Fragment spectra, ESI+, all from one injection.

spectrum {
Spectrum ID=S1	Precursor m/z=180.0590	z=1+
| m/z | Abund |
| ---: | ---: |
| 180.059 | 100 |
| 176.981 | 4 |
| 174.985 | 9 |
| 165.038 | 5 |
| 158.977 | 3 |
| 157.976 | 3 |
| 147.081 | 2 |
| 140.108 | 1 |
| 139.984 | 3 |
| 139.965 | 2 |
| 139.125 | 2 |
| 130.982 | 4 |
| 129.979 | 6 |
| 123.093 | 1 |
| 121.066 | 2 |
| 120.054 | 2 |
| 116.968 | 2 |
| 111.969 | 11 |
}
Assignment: Not annotated. Observed at 48 s.

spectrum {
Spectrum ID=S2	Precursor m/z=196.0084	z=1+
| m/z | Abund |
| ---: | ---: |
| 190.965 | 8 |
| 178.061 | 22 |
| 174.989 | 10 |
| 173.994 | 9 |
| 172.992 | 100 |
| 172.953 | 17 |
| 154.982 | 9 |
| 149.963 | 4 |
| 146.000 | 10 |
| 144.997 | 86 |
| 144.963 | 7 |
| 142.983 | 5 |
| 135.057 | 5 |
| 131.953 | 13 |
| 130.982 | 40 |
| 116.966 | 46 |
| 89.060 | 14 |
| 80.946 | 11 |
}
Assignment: Reads as inorganic or metal-containing ion. A better scan would help confirm this. Observed at 30 s.

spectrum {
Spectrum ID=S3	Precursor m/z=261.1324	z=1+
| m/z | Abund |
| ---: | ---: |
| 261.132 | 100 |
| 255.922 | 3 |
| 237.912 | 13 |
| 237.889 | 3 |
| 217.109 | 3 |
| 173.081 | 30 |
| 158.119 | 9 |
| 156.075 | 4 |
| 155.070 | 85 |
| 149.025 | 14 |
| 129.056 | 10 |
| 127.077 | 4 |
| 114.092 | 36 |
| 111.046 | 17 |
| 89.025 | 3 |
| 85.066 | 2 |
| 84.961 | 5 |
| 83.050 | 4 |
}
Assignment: Reads as magnesium adduct ion (MgC12H19N3O2+). Observed at 47 s.

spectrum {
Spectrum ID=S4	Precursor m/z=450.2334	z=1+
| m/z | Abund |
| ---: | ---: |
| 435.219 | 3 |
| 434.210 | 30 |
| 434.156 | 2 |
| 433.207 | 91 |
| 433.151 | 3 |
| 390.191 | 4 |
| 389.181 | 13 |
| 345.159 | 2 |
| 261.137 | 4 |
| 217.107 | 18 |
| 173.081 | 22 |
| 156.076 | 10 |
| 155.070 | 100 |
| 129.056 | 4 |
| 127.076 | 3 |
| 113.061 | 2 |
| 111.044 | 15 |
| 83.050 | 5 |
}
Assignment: [M+NH4]+ of C20H32O10, probably 1,4,7,14,17,20-hexaoxacyclohexacosane-8,13,21,26-tetrone, O=C1CCCCC(=O)OCCOCCOC(=O)CCCCC(=O)OCCOCCO1. Class: Carboxylic acids and derivatives. Observed at 44 s.
Assigned peaks: 433.207 = C20H33O10+ loss of NH3; 389.181 = C18H29O9+ loss of C2H7NO; 217.107 = C10H17O5+; 111.044 = C6H7O2+; 83.050 = C5H7O+
Possible structures for C20H32O10 [M+NH4]+ (probability): 0.74 1,4,7,14,17,20-hexaoxacyclohexacosane-8,13,21,26-tetrone, O=C1CCCCC(=O)OCCOCCOC(=O)CCCCC(=O)OCCOCCO1; 0.26 something else

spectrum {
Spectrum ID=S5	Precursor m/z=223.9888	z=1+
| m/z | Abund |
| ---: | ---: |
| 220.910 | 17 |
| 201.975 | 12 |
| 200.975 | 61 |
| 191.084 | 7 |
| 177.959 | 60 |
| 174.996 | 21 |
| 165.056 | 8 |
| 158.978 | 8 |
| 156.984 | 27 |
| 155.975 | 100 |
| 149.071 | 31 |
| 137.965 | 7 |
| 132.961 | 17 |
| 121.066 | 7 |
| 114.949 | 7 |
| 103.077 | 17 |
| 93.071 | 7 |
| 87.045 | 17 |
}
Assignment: Reads as inorganic or metal-containing ion. Observed at 35 s.

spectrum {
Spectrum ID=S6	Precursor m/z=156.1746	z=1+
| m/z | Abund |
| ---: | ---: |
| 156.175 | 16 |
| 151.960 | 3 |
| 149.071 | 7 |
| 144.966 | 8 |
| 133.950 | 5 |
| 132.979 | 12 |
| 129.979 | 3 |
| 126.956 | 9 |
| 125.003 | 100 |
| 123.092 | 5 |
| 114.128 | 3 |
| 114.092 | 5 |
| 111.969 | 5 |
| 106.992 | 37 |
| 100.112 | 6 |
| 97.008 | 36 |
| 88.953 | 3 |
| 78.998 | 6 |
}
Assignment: Composition C10H22N+; not identified further. Much of the strong signal is not assigned to this ion. Observed at 40 s.

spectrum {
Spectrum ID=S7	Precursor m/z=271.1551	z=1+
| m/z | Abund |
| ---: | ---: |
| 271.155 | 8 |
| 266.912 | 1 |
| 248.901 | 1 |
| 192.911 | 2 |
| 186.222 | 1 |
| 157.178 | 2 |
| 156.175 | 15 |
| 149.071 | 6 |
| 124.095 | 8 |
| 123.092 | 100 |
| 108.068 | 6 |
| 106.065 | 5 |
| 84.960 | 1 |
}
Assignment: Tentative composition C15H19N4O+. Observed at 49 s.
Assigned peaks: 271.155 = precursor; 149.071 = C8H9N2O+; 123.092 = C7H11N2+; 106.065 = C7H8N+
Possible structures for C15H18N4O [M+H]+ (probability): 0.45 1,3-bis(5-amino-2-methylphenyl)urea, Cc1ccc(N)cc1NC(=O)Nc1cc(N)ccc1C; 0.05 1,3-bis(3-amino-4-methylphenyl)urea, Cc1ccc(NC(=O)Nc2ccc(C)c(N)c2)cc1N; 0.03 1,3-bis(3-amino-2-methylphenyl)urea, Cc1c(N)cccc1NC(=O)Nc1cccc(N)c1C; 0.47 something else

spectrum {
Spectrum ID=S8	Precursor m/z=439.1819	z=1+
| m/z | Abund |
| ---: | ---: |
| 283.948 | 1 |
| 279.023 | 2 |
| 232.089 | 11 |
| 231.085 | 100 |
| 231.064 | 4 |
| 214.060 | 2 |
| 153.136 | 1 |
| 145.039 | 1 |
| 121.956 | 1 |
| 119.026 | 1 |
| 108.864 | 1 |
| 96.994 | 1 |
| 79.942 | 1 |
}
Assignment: Tentative composition C18H24N8NaO4+. This ion alone may not settle the call. Observed at 48 s.

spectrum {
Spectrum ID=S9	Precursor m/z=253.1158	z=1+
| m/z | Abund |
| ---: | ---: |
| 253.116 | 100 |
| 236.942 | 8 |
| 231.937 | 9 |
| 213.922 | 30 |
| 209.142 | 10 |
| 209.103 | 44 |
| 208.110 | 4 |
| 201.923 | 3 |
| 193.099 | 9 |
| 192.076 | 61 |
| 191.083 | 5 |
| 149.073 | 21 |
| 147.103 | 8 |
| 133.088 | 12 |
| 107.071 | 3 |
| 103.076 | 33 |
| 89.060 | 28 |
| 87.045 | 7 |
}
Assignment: Tentative composition C12H17N2O4+. The call may need more than this one scan. Observed at 36 s.
Assigned peaks: 193.099 = C10H13N2O2+ loss of C2H4O2; 191.083 = C10H11N2O2+ loss of C2H6O2; 149.073 = C8H9N2O+; 107.071 = C4H11O3+; 103.076 = C5H11O2+; 89.060 = C4H9O2+; 87.045 = C4H7O2+
Possible structures for C12H16N2O4 [M+H]+ (probability): 0.08 COC(=O)Nc1cc(C)c(NC(=O)OC)cc1C (in silico); 0.05 methyl 3-[5-(3-methoxy-3-oxopropyl)pyrazin-2-yl]propanoate, COC(=O)CCc1cnc(CCC(=O)OC)cn1; 0.87 something else

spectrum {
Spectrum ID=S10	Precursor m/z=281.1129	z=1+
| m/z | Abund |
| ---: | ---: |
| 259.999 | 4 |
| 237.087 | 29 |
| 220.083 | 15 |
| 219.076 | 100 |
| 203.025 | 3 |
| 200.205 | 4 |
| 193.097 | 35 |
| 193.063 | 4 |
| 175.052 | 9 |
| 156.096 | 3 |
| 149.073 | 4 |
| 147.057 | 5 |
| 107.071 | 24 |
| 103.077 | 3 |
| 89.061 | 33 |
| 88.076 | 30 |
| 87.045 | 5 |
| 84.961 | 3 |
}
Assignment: Formula candidates: C13H17N2O5+ (score 0.56, explains 84%). If right, neutral C13H16N2O5, [M+H]+. Assuming C13H17N2O5+: fragment formulas: 237.087 C11H13N2O4+, 219.076 C11H11N2O3+, 193.097 C10H13N2O2+, 175.052 C9H7N2O2+, 149.073 C8H9N2O+, 147.057 C8H7N2O+, 107.071 C4H11O3+, 89.061 C4H9O2+, 88.076 C4H10NO+, 87.045 C4H7O2+. Observed at 47 s.

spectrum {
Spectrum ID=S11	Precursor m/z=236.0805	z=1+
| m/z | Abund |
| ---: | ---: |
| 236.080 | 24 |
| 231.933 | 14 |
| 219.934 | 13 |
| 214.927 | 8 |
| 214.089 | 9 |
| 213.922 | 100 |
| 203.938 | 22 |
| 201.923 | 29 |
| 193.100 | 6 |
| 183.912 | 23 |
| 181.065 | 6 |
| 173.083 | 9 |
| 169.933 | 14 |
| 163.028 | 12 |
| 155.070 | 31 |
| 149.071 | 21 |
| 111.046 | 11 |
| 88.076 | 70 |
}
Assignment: Small ions: 88.076 C4H10NO+. Observed at 39 s.

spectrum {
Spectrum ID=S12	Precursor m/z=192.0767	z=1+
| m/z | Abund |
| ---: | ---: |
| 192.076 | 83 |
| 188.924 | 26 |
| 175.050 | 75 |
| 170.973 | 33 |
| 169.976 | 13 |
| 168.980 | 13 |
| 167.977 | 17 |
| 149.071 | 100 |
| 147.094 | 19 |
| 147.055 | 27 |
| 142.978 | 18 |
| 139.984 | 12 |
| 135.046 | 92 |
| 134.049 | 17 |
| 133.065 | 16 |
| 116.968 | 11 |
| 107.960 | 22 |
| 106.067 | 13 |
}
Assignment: Ion C9H10N3O2+, likely [M+H]+ of C9H9N3O2; structure open. Observed at 43 s.
Assigned peaks: 192.076 = precursor; 175.050 = C9H7N2O2+ loss of NH3; 149.071 = C8H9N2O+ loss of HNCO; 147.055 = C8H7N2O+ loss of CH3NO; 135.046 = C8H7O2+ loss of CH3N3; 106.067 = C7H8N+ loss of C2H2N2O2

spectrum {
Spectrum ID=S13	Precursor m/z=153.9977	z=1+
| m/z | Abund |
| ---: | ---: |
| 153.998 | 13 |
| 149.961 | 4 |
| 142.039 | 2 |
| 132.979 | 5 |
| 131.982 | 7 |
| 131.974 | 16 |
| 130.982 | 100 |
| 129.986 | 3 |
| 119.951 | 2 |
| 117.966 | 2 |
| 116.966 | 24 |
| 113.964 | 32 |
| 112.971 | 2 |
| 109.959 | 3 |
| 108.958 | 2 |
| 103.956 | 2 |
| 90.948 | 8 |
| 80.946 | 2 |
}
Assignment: Reads as inorganic or metal-containing ion. Observed at 41 s.

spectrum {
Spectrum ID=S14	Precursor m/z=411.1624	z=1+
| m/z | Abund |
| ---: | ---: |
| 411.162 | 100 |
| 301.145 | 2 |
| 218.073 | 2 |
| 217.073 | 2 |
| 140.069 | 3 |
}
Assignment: Composition C18H28NaO9+; not identified further. Class: Carboxylic acids and derivatives. This ion alone may not settle the call. Observed at 37 s.
Assigned peaks: 411.162 = precursor; 301.145 = C16H22NaO4+; 217.073 = C9H13O6+

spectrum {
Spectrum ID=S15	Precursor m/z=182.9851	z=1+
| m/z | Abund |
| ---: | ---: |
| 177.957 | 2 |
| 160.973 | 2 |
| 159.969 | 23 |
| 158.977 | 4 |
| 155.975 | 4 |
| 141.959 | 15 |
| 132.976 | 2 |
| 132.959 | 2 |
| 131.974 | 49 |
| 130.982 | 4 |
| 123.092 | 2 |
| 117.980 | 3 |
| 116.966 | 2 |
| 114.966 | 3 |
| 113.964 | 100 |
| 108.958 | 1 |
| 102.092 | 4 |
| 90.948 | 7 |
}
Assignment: Reads as inorganic or metal-containing ion. Observed at 41 s.

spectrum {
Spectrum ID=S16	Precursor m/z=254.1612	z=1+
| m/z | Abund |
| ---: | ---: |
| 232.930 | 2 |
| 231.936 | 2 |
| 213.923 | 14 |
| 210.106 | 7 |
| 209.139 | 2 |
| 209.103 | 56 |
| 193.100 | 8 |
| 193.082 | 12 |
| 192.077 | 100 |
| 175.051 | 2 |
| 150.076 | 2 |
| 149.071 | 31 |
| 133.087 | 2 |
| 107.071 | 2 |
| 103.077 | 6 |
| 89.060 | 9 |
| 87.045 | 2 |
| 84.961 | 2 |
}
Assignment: Neutral losses: C2H7N to 209.103. Small ions: 89.060 C4H9O2+. Observed at 40 s.

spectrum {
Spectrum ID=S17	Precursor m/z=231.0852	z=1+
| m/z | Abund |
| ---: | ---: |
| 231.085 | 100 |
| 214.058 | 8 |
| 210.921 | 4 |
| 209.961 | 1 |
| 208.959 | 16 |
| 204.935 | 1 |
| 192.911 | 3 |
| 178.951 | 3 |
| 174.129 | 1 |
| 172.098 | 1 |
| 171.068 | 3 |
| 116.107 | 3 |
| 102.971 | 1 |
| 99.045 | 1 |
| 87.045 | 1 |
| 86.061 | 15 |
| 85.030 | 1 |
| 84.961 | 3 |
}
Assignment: Tentative composition C9H12N4NaO2+. A better scan would help confirm this. Observed at 35 s.

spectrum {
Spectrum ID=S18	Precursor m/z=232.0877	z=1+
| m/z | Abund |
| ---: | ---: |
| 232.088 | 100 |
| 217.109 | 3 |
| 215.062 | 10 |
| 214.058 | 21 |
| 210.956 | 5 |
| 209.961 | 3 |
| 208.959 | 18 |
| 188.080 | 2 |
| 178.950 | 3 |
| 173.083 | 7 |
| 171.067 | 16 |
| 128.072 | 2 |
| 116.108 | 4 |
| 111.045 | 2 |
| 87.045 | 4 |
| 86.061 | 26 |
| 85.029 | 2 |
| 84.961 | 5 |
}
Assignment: Small ions: 87.045 C4H7O2+, 86.061 C4H8NO+, 85.029 C4H5O2+. Observed at 39 s.

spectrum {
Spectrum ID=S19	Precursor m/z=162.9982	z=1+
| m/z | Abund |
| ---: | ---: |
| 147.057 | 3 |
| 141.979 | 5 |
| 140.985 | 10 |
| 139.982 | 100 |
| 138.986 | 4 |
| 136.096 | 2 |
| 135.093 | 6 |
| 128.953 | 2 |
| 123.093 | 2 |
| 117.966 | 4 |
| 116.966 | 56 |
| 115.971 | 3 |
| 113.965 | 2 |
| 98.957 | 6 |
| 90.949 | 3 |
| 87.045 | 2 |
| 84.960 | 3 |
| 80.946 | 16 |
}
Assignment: Reads as inorganic or metal-containing ion. Observed at 37 s.

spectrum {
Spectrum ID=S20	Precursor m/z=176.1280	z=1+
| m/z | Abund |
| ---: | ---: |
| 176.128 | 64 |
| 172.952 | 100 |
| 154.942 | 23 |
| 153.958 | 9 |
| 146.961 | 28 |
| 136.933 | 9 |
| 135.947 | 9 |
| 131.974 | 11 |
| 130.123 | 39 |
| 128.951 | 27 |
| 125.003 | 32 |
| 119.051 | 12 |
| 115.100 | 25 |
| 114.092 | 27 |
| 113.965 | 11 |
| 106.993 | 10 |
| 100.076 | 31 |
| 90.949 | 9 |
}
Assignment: Ion C8H18NO3+, likely [M+H]+ of C8H17NO3; structure open. Much of the strong signal is not assigned to this ion. Observed at 27 s.

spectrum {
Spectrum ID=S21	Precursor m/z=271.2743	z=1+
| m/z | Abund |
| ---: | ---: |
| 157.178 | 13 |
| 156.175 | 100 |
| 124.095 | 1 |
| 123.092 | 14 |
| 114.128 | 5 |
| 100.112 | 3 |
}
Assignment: Ion C16H35N2O+, likely [M+H]+ of C16H34N2O; structure open. Class: Carboxylic acids and derivatives. Observed at 33 s.
Assigned peaks: 156.175 = C10H22N+; 114.128 = C7H16N+

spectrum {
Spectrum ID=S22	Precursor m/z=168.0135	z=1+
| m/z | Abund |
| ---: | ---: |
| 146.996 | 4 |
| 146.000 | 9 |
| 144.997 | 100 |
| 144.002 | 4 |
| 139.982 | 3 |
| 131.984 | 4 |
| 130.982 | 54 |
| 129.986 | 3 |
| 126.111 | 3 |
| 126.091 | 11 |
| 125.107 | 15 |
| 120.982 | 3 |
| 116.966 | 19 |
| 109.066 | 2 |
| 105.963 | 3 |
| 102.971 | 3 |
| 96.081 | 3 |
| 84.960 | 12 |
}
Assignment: Reads as inorganic or metal-containing ion. A better scan would help confirm this. Observed at 35 s.

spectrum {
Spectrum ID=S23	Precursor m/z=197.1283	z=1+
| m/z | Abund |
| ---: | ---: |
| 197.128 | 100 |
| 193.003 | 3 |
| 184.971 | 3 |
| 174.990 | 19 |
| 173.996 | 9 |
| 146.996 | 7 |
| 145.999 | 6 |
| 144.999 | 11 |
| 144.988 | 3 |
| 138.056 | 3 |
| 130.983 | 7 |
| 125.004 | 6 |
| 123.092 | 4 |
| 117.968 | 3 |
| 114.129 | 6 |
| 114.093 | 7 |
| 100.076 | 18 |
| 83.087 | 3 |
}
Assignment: Tentative composition C10H17N2O2+. Observed at 27 s.

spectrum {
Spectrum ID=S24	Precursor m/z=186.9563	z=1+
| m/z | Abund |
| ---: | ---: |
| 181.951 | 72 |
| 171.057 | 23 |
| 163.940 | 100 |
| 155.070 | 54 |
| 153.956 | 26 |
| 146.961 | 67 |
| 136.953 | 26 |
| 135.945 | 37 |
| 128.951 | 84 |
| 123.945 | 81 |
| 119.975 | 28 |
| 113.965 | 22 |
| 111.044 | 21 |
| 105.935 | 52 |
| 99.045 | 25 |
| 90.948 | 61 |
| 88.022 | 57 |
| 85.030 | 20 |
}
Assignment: Reads as inorganic or metal-containing ion. Observed at 32 s.

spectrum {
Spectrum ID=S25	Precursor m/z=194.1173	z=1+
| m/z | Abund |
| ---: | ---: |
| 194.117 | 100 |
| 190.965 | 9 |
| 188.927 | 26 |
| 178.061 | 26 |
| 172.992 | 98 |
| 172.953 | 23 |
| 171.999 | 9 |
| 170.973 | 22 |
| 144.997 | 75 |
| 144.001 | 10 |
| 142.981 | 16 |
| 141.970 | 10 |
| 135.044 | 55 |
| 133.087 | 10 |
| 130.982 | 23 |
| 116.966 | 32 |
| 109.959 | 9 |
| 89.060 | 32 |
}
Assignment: Tentative composition C11H16NO2+. Much of the strong signal is not assigned to this ion. Observed at 28 s.

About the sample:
Organism or sample type: Homo sapiens
Mass spectrometer: Q Exactive
Study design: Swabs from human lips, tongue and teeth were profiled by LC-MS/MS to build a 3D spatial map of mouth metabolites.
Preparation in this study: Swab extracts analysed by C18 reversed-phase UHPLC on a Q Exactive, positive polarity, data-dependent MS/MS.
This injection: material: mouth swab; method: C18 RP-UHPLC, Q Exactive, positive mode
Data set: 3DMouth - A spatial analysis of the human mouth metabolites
